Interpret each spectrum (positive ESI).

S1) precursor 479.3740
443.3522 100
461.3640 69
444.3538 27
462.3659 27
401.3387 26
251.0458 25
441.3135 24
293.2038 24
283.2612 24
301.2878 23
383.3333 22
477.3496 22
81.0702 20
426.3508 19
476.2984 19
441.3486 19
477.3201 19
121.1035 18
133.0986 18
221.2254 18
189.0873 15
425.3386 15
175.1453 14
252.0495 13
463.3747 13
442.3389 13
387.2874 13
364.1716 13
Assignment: Precursor loses H2O to 461.3640, 2 H2O to 443.3522. Ion formula C29H51O5+; adduct and structure open. Retention time: 7.7 min.

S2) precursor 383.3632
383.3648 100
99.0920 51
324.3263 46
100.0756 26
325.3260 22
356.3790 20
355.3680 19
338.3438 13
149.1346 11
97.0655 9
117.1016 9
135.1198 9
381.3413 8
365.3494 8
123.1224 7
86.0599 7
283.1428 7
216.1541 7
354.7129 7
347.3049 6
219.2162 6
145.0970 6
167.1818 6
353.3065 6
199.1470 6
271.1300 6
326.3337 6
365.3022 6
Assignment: Precursor loses CO to 355.3680. Ion formula probably C23H47N2O2+. (p = 0.62). Retention time: 7.8 min.

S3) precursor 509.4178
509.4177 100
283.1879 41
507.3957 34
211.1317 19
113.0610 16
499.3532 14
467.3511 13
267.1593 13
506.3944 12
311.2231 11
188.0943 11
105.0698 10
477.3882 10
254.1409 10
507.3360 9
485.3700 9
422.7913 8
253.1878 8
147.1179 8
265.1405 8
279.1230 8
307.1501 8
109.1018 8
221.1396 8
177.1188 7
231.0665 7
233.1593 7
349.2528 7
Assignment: Low-mass fragments fit 109.1018 C8H13+, 105.0698 C8H9+. Retention time: 9.1 min.

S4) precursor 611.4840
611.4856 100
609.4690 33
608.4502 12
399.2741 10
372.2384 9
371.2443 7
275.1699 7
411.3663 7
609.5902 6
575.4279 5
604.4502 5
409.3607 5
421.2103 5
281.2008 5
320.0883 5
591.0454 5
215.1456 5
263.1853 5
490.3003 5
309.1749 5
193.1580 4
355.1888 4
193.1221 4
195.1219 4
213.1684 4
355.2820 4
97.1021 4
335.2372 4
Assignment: Low-mass fragments fit 97.1021 C7H13+. Retention time: 9.3 min.

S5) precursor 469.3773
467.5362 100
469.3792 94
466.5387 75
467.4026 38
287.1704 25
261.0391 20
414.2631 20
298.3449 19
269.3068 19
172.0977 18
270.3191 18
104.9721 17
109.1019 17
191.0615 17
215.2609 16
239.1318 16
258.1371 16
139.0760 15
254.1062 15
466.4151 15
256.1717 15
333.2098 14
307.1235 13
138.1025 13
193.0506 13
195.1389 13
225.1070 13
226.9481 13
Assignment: Low-mass fragments fit 172.0977 C8H14NO3+, 109.1019 C8H13+. Retention time: 9.9 min.

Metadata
Listed for the study as a whole: Homo sapiens, environmental samples
Instrument: maXis
Preparation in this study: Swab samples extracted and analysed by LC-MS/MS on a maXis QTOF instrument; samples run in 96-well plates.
Material: house wall surface
Title: Amazon skin and environmental samples
